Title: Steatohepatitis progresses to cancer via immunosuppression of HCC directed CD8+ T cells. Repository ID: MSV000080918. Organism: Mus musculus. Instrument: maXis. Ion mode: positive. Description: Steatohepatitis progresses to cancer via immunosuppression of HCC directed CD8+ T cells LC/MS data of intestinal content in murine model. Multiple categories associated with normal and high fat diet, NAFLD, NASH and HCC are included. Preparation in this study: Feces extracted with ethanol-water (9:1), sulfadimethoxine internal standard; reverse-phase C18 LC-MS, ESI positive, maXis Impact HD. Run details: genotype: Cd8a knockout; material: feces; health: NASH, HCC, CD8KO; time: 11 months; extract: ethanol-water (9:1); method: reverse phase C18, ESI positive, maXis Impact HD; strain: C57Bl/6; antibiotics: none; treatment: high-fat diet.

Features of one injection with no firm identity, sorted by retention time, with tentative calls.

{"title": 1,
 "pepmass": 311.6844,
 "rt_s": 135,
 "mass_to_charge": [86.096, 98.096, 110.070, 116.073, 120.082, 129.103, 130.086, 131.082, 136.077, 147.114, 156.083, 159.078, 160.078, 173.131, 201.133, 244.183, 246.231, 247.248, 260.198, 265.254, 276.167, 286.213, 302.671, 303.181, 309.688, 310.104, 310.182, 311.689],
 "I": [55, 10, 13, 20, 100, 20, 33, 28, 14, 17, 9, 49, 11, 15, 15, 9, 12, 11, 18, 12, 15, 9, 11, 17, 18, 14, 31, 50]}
By mass alone: 98.096 C6H12N+, 86.096 C5H12N+. Commonly read as 86.096 (leucine or isoleucine immonium), though other structures fit.

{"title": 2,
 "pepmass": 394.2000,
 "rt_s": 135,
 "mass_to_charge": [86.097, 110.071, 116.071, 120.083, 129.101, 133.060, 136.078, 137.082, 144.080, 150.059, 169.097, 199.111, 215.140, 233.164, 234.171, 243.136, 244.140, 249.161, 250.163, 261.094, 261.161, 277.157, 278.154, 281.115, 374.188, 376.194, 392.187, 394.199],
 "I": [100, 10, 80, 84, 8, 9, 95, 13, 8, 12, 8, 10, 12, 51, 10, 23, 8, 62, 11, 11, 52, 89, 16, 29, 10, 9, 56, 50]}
Ion C19H28N3O6+, likely [M+H]+ of C19H27N3O6; structure open. This scan alone may not settle the call.
Peaks:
86.097 C5H12N+
110.071 C5H8N3+
116.071 C5H10NO2+
129.101 C6H13N2O+
133.060 C4H9N2O3+
144.080 C10H10N+
169.097 C8H13N2O2+
199.111 C14H15O+
215.140 C10H19N2O3+
233.164 C14H21N2O+
234.171 C11H24NO4+
249.161 C14H21N2O2+
261.161 C15H21N2O2+
394.199 C19H28N3O6+ (precursor)

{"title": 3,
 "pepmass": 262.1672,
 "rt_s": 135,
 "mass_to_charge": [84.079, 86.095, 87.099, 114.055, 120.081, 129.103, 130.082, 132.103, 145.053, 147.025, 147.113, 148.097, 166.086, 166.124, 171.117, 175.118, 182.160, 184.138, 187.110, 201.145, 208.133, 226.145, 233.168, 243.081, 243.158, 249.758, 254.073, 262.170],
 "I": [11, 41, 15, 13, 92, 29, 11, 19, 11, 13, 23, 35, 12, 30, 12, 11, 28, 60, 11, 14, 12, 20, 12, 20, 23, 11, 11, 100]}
Losses from the precursor: 2 H2O to 226.145. By mass alone: 132.103 C6H14NO2+, 86.095 C5H12N+. Commonly read as 86.095 (leucine or isoleucine immonium), though other structures fit.

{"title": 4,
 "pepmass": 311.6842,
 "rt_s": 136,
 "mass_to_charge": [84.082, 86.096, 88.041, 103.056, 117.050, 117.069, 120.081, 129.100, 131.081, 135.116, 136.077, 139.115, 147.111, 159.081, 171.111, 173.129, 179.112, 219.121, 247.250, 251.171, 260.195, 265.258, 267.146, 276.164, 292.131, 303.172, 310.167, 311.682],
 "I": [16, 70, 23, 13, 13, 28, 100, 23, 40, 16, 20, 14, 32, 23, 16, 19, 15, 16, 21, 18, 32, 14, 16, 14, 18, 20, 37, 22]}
By mass alone: 86.096 C5H12N+, 84.082 C5H10N+. Commonly read as 86.096 (leucine or isoleucine immonium), 84.082 (lysine or pipecolate immonium), though other structures fit.

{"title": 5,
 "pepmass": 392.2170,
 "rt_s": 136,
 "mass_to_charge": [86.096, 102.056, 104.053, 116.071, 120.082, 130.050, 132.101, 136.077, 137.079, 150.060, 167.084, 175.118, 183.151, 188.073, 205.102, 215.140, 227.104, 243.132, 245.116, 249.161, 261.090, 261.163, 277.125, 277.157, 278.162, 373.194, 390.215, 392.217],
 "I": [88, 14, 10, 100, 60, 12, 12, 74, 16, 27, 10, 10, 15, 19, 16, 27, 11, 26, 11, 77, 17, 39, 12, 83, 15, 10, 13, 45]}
Ion C20H30N3O5+, likely [M+H]+ of C20H29N3O5; structure open. This scan alone may not settle the call.
Peaks:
86.096 C5H12N+
102.056 C4H8NO2+
116.071 C5H10NO2+
120.082 C8H10N+
130.050 C5H8NO3+
132.101 C6H14NO2+
136.077 C8H10NO+
167.084 C13H11+
205.102 C16H13+
215.140 C10H19N2O3+
227.104 C10H15N2O4+
243.132 C11H19N2O4+
245.116 C15H17O3+
277.125 C19H17O2+
392.217 C20H30N3O5+ (precursor)
Ranked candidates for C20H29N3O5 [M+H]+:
Tyr-Pro-Ile, CCC(C)C(NC(=O)C1CCCN1C(=O)C(N)Cc1ccc(O)cc1)C(=O)O 6%
Tyr-Pro-Leu, CC(C)CC(NC(=O)C1CCCN1C(=O)C(N)Cc1ccc(O)cc1)C(=O)O 5%
not listed 89%

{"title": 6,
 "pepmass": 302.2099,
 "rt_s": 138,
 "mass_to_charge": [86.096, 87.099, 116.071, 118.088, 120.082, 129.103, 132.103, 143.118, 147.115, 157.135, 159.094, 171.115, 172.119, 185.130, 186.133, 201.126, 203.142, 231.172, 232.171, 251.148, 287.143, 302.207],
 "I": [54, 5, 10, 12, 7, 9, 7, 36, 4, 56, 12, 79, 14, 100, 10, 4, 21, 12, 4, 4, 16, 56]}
Ion C14H28N3O4+, likely [M+H]+ of C14H27N3O4; structure open.
Peaks:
86.096 C5H12N+
116.071 C5H10NO2+
118.088 C5H12NO2+
120.082 C8H10N+
129.103 C6H13N2O+
132.103 C6H14NO2+
143.118 C7H15N2O+
147.115 C11H15+
171.115 C13H15+
231.172 C11H23N2O3+ loss of C3H5NO
302.207 C14H28N3O4+ (precursor)
Ranked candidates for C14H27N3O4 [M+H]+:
Ala-Leu-Val, CC(C)CC(NC(=O)C(C)N)C(=O)NC(C(=O)O)C(C)C 18%
Ala-Ile-Val, CCC(C)C(NC(=O)C(C)N)C(=O)NC(C(=O)O)C(C)C 9%
Ala-Val-Leu, CC(C)CC(NC(=O)C(NC(=O)C(C)N)C(C)C)C(=O)O 3%
not listed 70%

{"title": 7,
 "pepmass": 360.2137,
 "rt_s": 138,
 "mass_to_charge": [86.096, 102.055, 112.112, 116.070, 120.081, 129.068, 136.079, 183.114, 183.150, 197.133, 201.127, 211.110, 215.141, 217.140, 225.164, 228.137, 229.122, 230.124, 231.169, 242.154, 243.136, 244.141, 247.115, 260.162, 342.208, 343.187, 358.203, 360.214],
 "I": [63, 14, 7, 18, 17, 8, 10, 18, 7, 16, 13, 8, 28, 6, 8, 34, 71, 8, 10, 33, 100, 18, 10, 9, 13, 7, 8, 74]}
Ion C16H30N3O6+, likely [M+H]+ of C16H29N3O6; structure open.
Peaks:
86.096 C5H12N+
102.055 C4H8NO2+
112.112 C7H14N+
116.070 C5H10NO2+
120.081 C8H10N+
129.068 C10H9+
183.114 C9H15N2O2+
183.150 C10H19N2O+
197.133 C15H17+
201.127 C14H17O+
211.110 C15H15O+
228.137 C15H18NO+
229.122 C15H17O2+
231.169 C11H23N2O3+
247.115 C11H19O6+
260.162 C11H22N3O4+
343.187 C16H27N2O6+ loss of NH3
360.214 C16H30N3O6+ (precursor)

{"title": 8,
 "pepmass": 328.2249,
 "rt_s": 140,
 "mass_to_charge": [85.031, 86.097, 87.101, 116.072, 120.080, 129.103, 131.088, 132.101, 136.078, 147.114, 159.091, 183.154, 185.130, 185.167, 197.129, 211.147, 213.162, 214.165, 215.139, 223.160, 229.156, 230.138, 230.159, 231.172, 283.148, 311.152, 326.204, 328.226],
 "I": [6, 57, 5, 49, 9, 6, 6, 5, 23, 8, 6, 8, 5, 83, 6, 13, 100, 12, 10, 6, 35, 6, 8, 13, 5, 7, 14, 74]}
The ion is C16H30N3O4+. This scan alone may not settle the call. Much of the strong signal is not assigned to this ion.

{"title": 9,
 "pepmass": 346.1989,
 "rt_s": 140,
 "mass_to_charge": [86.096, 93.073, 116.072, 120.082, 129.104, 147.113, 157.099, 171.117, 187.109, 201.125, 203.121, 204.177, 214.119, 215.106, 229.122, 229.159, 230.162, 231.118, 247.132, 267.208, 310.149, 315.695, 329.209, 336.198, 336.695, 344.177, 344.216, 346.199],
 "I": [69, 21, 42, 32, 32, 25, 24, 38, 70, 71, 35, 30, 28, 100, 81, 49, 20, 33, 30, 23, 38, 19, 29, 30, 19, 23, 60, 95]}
Ion C15H28N3O6+, likely [M+H]+ of C15H27N3O6; structure open. This scan alone may not settle the call.
Peaks:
86.096 C5H12N+
116.072 C5H10NO2+
120.082 C8H10N+
129.104 C6H13N2O+
147.113 C6H15N2O2+
171.117 C13H15+
187.109 C8H15N2O3+
214.119 C9H16N3O3+
215.106 C14H15O2+
346.199 C15H28N3O6+ (precursor)

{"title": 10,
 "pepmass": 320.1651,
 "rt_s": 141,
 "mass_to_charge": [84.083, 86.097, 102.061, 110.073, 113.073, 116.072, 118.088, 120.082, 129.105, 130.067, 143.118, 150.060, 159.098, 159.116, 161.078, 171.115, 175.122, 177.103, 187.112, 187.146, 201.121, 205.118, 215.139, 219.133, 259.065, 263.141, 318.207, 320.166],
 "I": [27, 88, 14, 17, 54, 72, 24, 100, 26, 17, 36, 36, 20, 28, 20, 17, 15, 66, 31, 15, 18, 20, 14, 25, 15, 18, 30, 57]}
Best ion formula, uncertain: C13H26N3O4S+. This scan alone may not settle the call.
Peaks:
86.097 C5H12N+
113.073 C5H9N2O+
116.072 C5H10NO2+
118.088 C5H12NO2+
120.082 C8H10N+
130.067 C6H12NS+
143.118 C7H15N2O+
159.116 C12H15+
175.122 C11H15N2+
177.103 C10H13N2O+
201.121 C9H17N2O3+
205.118 C8H17N2O4+
215.139 C10H19N2O3+
219.133 C9H19N2O4+
263.141 C11H23N2O3S+ loss of C2H3NO
320.166 C13H26N3O4S+ (precursor)
Ranked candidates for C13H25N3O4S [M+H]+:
Leu-Gly-Met, CSCCC(NC(=O)CNC(=O)C(N)CC(C)C)C(=O)O 12%
Ile-Gly-Met, CCC(C)C(N)C(=O)NCC(=O)NC(CCSC)C(=O)O 6%
Gly-Leu-Met, CSCCC(NC(=O)C(CC(C)C)NC(=O)CN)C(=O)O 6%
not listed 76%

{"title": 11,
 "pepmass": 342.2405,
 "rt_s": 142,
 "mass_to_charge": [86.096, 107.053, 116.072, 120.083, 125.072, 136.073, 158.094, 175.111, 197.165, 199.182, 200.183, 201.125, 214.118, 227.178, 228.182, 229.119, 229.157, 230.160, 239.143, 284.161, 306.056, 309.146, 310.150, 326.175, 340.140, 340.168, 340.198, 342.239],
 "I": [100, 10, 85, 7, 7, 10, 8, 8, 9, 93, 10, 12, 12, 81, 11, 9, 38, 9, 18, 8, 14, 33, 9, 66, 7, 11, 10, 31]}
The ion is C17H32N3O4+. This scan alone may not settle the call.

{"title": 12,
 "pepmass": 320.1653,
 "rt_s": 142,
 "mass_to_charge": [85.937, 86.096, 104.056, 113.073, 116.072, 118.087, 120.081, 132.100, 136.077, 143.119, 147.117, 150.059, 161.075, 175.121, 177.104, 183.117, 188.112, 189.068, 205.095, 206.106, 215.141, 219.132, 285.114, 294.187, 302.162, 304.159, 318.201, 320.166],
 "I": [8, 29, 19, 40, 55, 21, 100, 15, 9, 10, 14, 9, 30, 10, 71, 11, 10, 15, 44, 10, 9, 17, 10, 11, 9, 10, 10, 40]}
Best ion formula, uncertain: C13H26N3O4S+. This scan alone may not settle the call.
Peaks:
86.096 C5H12N+
116.072 C5H10NO2+
118.087 C5H12NO2+
120.081 C8H10N+
136.077 C8H10NO+
143.119 C7H15N2O+
147.117 C11H15+
150.059 C5H12NO2S+
161.075 C6H13N2OS+
188.112 C9H18NOS+
189.068 C7H13N2O2S+
205.095 C11H13N2O2+
219.132 C9H19N2O4+
320.166 C13H26N3O4S+ (precursor)
Ranked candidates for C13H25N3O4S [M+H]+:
Leu-Gly-Met, CSCCC(NC(=O)CNC(=O)C(N)CC(C)C)C(=O)O 12%
Ile-Gly-Met, CCC(C)C(N)C(=O)NCC(=O)NC(CCSC)C(=O)O 6%
Gly-Leu-Met, CSCCC(NC(=O)C(CC(C)C)NC(=O)CN)C(=O)O 6%
not listed 76%

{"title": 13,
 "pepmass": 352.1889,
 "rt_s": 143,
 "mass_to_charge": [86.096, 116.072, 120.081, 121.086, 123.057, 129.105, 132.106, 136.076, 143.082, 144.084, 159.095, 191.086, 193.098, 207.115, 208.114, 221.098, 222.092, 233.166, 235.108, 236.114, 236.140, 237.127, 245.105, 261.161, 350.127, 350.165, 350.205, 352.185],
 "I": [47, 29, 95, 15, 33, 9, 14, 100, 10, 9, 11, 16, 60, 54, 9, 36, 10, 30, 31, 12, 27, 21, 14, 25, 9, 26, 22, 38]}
Ion C17H26N3O5+, likely [M+H]+ of C17H25N3O5; structure open.
Peaks:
86.096 C5H12N+
120.081 C8H10N+
136.076 C8H10NO+
143.082 C6H11N2O2+
191.086 C15H11+
193.098 C10H13N2O2+
208.114 C15H14N+
221.098 C16H13O+
222.092 C15H12NO+
233.166 C14H21N2O+
235.108 C12H15N2O3+
236.140 C12H18N3O2+
261.161 C15H21N2O2+ loss of C2H5NO3
352.185 C17H26N3O5+ (precursor)

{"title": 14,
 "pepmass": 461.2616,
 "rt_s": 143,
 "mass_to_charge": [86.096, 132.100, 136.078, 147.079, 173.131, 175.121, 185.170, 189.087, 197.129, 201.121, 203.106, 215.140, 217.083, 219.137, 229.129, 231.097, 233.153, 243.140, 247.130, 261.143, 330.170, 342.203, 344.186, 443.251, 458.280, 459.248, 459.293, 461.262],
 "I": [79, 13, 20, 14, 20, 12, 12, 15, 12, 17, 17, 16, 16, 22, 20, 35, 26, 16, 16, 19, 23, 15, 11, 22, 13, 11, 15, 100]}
Best ion formula, uncertain: C20H37N4O8+. This scan alone may not settle the call.
Peaks:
86.096 C5H12N+
173.131 C13H17+
189.087 C7H13N2O4+
197.129 C10H17N2O2+
201.121 C9H17N2O3+
203.106 C13H15O2+
215.140 C10H19N2O3+
217.083 C8H13N2O5+
219.137 C14H19O2+
229.129 C9H17N4O3+
231.097 C9H15N2O5+
233.153 C15H21O2+
243.140 C16H19O2+
261.143 C11H21N2O5+
330.170 C19H24NO4+
342.203 C16H28N3O5+
443.251 C20H35N4O7+ loss of H2O
461.262 C20H37N4O8+ (precursor)

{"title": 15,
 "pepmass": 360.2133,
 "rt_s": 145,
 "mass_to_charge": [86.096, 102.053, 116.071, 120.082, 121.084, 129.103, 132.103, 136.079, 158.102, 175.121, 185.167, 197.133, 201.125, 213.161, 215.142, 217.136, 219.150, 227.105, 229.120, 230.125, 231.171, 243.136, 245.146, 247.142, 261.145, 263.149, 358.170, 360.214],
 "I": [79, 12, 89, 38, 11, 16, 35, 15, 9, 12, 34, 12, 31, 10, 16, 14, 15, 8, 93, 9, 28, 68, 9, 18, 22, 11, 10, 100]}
Ion C16H30N3O6+, likely [M+H]+ of C16H29N3O6; structure open.
Peaks:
86.096 C5H12N+
102.053 C4H8NO2+
116.071 C5H10NO2+
120.082 C8H10N+
129.103 C6H13N2O+
132.103 C6H14NO2+
197.133 C15H17+
213.161 C11H21N2O2+
219.150 C13H19N2O+
227.105 C15H15O2+
231.171 C11H23N2O3+
261.145 C11H21N2O5+ loss of C5H9NO
263.149 C12H23O6+ loss of C4H7N3
360.214 C16H30N3O6+ (precursor)

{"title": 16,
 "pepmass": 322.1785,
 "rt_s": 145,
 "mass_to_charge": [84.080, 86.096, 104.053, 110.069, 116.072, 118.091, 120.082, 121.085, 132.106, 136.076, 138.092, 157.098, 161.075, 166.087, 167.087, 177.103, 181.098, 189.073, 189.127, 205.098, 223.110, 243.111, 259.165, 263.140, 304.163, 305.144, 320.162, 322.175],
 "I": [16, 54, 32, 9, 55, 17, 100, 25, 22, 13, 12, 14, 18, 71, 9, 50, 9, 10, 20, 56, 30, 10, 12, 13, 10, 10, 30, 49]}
Ion C16H24N3O4+, likely [M+H]+ of C16H23N3O4; structure open. This scan alone may not settle the call.
Peaks:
84.080 C5H10N+
86.096 C5H12N+
116.072 C5H10NO2+
120.082 C8H10N+
136.076 C8H10NO+
138.092 C8H12NO+
157.098 C7H13N2O2+
166.087 C9H12NO2+
167.087 C13H11+
177.103 C10H13N2O+
181.098 C9H13N2O2+
189.127 C13H17O+
205.098 C11H13N2O2+
243.111 C14H15N2O2+ loss of C2H9NO2
263.140 C14H19N2O3+ loss of C2H5NO
304.163 C16H22N3O3+ loss of H2O
322.175 C16H24N3O4+ (precursor)

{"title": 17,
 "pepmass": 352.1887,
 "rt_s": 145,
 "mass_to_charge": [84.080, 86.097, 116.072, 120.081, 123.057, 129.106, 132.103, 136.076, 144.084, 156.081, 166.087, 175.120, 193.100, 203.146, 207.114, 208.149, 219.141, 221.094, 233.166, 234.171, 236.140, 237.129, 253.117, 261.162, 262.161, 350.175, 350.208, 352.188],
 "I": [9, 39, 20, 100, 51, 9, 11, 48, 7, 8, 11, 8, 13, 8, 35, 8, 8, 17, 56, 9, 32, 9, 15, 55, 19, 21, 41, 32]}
Ion C17H26N3O5+, likely [M+H]+ of C17H25N3O5; structure open. This scan alone may not settle the call.
Peaks:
84.080 C5H10N+
86.097 C5H12N+
116.072 C5H10NO2+
120.081 C8H10N+
123.057 C6H7N2O+
132.103 C6H14NO2+
136.076 C8H10NO+
156.081 C11H10N+
166.087 C9H12NO2+
193.100 C15H13+
207.114 C11H15N2O2+
233.166 C14H21N2O+
236.140 C12H18N3O2+
253.117 C12H17N2O4+ loss of C5H9NO
261.162 C15H21N2O2+ loss of C2H5NO3
352.188 C17H26N3O5+ (precursor)
Ranked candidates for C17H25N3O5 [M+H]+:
Ser-Val-Phe, CC(C)C(NC(=O)C(N)CO)C(=O)NC(Cc1ccccc1)C(=O)O 25%
CC(C)C(NC(=O)C(O)CN)C(=O)NC(Cc1ccccc1)C(=O)O 8%
not listed 67%

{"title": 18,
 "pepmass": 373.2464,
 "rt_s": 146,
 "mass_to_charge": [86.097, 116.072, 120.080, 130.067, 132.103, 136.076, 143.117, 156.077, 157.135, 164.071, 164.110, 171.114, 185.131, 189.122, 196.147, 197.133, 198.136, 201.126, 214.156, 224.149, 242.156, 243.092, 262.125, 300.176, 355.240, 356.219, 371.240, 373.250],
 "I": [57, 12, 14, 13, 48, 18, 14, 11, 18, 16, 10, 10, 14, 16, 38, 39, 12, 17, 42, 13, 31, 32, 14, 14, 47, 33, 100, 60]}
Losses from the precursor: NH3 to 356.219. By mass alone: 116.072 C5H10NO2+, 86.097 C5H12N+. Commonly read as 86.097 (leucine or isoleucine immonium), though other structures fit.

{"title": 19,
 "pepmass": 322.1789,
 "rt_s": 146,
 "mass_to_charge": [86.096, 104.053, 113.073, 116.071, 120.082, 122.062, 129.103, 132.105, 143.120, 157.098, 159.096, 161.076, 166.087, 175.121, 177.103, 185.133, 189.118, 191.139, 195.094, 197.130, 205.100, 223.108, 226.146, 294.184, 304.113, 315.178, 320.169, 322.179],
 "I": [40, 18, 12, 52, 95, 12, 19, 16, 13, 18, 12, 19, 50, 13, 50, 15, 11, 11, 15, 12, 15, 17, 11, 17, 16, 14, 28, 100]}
Ion C16H24N3O4+, likely [M+H]+ of C16H23N3O4; structure open. This scan alone may not settle the call.
Peaks:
86.096 C5H12N+
116.071 C5H10NO2+
120.082 C8H10N+
122.062 C7H8NO+
129.103 C6H13N2O+
157.098 C7H13N2O2+
166.087 C9H12NO2+
175.121 C11H15N2+
177.103 C10H13N2O+
185.133 C14H17+
191.139 C8H19N2O3+
223.108 C11H15N2O3+ loss of C5H9NO
294.184 C15H24N3O3+ loss of CO
322.179 C16H24N3O4+ (precursor)
